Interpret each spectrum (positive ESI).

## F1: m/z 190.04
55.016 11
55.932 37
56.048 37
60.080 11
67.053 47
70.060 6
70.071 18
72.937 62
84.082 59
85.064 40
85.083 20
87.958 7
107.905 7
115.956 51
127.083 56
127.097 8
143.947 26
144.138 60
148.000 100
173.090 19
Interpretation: Likely inorganic or metal-containing ion. A better scan would help confirm this. (p = 0.78). Observed at 1.3 min.

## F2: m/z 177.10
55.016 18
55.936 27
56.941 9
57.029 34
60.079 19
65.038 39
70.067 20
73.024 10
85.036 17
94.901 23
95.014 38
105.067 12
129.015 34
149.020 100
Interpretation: Likely inorganic or metal-containing ion. A better scan would help confirm this. (p = 0.78). Observed at 1.3 min.

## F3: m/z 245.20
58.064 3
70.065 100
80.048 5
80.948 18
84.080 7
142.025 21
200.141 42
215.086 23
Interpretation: Likely inorganic or metal-containing ion. A better scan would help confirm this. (p = 0.78). Observed at 1.3 min.

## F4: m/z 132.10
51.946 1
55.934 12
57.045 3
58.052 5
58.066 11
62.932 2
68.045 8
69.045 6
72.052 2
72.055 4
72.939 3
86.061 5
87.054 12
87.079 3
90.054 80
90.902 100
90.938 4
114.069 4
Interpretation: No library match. No formula scored well. Low-mass fragments fit 58.066 C3H8N+. The spectrum may be mixed. Observed at 1.3 min.

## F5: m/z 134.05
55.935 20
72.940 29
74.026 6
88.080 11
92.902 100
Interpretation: Likely inorganic or metal-containing ion. A better scan would help confirm this. (p = 0.78). Observed at 1.3 min.

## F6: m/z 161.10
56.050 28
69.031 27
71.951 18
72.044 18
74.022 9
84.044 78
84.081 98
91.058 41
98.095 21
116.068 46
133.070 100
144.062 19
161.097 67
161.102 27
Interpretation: Likely inorganic or metal-containing ion. A better scan would help confirm this. (p = 0.78). Observed at 1.3 min.

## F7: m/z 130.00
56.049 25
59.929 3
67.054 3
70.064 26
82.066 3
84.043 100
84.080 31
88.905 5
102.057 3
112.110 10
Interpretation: Likely inorganic or metal-containing ion. A better scan would help confirm this. (p = 0.78). Observed at 1.3 min.

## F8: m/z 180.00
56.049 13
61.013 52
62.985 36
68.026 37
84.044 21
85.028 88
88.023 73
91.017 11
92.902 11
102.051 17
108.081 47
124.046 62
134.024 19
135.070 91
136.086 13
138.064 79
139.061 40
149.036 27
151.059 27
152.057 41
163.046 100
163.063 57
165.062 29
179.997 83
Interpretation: Likely inorganic or metal-containing ion. A better scan would help confirm this. (p = 0.78). Observed at 1.3 min.

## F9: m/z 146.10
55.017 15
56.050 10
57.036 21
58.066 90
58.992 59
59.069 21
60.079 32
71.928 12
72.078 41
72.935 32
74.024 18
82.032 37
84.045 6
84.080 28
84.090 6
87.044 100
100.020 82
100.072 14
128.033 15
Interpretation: Likely inorganic or metal-containing ion. A better scan would help confirm this. (p = 0.78). Observed at 1.3 min.

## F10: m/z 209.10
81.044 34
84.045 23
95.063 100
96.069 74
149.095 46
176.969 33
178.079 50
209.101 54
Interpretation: Likely inorganic or metal-containing ion. A better scan would help confirm this. (p = 0.78) The spectrum may be mixed. Observed at 1.3 min.

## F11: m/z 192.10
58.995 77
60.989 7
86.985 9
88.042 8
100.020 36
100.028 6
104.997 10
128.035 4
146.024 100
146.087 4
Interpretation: Likely inorganic or metal-containing ion. A better scan would help confirm this. (p = 0.78). Observed at 1.3 min.

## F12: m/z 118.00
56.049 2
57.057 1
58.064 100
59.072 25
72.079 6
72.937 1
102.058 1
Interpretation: Likely inorganic or metal-containing ion. A better scan would help confirm this. (p = 0.78). Observed at 1.3 min.

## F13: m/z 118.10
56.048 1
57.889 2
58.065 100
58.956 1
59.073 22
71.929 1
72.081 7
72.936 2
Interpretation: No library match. No formula scored well. Observed at 1.3 min.

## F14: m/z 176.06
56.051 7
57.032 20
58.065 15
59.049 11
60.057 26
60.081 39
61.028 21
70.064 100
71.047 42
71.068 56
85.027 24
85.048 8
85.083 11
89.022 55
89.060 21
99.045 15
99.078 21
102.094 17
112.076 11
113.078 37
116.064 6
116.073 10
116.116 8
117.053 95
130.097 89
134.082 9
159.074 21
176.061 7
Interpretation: Likely inorganic or metal-containing ion. A better scan would help confirm this. (p = 0.78). Observed at 1.3 min.

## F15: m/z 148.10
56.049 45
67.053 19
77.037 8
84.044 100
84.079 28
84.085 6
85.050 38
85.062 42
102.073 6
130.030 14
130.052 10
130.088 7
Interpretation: Likely inorganic or metal-containing ion. A better scan would help confirm this. (p = 0.78). Observed at 1.3 min.

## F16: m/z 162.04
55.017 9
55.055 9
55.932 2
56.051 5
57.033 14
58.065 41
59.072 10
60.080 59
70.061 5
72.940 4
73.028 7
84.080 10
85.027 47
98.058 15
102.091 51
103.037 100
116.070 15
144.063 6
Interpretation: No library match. No formula scored well. Low-mass fragments fit 58.065 C3H8N+. Observed at 1.3 min.

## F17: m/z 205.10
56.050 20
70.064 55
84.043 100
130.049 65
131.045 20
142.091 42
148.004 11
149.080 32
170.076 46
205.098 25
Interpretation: Likely inorganic or metal-containing ion. A better scan would help confirm this. (p = 0.78). Observed at 1.3 min.

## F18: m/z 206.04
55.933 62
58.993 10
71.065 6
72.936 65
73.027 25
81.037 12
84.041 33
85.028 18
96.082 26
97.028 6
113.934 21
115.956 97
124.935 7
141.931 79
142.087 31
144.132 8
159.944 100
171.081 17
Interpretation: Likely inorganic or metal-containing ion. A better scan would help confirm this. (p = 0.78). Observed at 1.3 min.

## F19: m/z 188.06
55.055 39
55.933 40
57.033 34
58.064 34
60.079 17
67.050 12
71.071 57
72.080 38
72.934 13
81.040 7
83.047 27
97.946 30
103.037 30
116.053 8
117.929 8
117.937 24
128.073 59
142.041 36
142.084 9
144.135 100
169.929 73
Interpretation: Likely inorganic or metal-containing ion. A better scan would help confirm this. (p = 0.78) The spectrum may be mixed. Observed at 1.3 min.

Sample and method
Source: Mus musculus
Instrument: ABI Sciex 5600 TripleTOF
Genotype: wild type
Material: serum
Treatment: none (chow diet)
Sample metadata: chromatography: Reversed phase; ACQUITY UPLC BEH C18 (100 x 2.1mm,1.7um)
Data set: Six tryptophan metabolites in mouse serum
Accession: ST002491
